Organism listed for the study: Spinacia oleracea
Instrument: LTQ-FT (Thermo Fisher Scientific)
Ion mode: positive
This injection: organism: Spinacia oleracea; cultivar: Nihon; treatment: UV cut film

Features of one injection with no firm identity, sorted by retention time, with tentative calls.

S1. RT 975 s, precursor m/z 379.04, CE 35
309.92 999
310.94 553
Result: Reads as inorganic or metal-containing ion. A better scan would help confirm this.

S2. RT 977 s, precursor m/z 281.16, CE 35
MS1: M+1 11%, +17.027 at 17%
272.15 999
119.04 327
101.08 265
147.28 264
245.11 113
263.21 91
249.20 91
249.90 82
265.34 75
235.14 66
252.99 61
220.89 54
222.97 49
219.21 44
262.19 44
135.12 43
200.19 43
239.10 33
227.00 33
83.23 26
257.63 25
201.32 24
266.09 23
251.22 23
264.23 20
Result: Tentative composition C12H25O7+. This spectrum alone may not be enough to confirm it.

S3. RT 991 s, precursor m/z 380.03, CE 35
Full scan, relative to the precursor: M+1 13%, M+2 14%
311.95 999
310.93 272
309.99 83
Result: Reads as inorganic or metal-containing ion. A better scan would help confirm this.

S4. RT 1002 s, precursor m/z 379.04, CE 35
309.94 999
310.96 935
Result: Reads as inorganic or metal-containing ion. A better scan would help confirm this.

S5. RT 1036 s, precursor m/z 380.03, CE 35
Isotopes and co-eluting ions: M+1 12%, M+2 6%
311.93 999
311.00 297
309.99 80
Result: Reads as inorganic or metal-containing ion. A better scan would help confirm this.

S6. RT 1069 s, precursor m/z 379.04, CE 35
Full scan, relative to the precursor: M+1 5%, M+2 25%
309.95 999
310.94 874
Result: Reads as inorganic or metal-containing ion. A better scan would help confirm this.

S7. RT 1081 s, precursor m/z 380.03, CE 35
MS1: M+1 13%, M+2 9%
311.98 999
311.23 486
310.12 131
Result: Reads as inorganic or metal-containing ion. A better scan would help confirm this.

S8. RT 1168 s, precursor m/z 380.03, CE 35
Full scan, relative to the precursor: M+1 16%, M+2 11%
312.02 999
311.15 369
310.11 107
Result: Reads as inorganic or metal-containing ion. A better scan would help confirm this.
